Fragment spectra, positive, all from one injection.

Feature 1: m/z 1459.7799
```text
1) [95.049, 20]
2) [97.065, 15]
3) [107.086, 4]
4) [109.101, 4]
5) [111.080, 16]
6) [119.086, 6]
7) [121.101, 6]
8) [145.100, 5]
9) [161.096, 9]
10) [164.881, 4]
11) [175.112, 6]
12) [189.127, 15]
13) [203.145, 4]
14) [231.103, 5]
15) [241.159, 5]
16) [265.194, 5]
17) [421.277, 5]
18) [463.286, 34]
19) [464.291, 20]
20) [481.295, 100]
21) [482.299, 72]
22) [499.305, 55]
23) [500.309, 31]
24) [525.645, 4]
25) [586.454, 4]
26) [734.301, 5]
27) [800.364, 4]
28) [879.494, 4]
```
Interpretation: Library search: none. No confident formula. Fragments with one fitting formula: 121.101 C9H13+, 119.086 C9H11+, 97.065 C6H9O+, 95.049 C6H7O+. Eluted at 3.7 min.

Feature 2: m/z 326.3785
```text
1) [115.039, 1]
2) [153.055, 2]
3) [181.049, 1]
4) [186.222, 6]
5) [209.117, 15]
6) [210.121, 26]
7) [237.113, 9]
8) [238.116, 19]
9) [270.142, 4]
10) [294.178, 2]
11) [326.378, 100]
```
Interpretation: Ion formula probably C22H48N+. Eluted at 5.1 min.

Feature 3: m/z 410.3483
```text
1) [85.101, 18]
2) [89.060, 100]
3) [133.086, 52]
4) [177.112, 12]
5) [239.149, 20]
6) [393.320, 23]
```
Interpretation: [M+NH4]+ of C21H44O6; a weak lead is 2-[2-[2-[2-(2-undecoxyethoxy)ethoxy]ethoxy]ethoxy]ethanol, CCCCCCCCCCCOCCOCCOCCOCCOCCO or something close to it. Likely class: Organooxygen compounds. Estimated probability 0.66. Eluted at 5.3 min.
Structure candidates for C21H44O6 [M+NH4]+, most likely first: 2-[2-[2-[2-(2-undecoxyethoxy)ethoxy]ethoxy]ethoxy]ethanol, CCCCCCCCCCCOCCOCCOCCOCCOCCO (0.66); CC(C)CCCCCCCCOCCOCCOCCOCCOCCO (0.05); none of these (0.29)

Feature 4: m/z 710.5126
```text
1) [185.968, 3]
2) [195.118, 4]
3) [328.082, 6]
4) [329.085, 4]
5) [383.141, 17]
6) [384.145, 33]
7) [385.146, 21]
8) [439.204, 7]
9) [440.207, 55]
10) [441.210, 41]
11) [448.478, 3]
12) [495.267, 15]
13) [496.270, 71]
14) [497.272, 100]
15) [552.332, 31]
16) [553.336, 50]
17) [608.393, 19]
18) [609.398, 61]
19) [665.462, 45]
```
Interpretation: Ion formula probably C40H73NO7P+. Another ion of the same compound would help confirm this. Some main peaks are unassigned, so the spectrum may be mixed. Eluted at 7.6 min.

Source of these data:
Species: Cucumis melo
MS platform: Q Exactive
Material: root
Treatment: Pseudomonas 1606 and 3610 together
Title: bacterized plants
Tags: Bacterized plants
Accession: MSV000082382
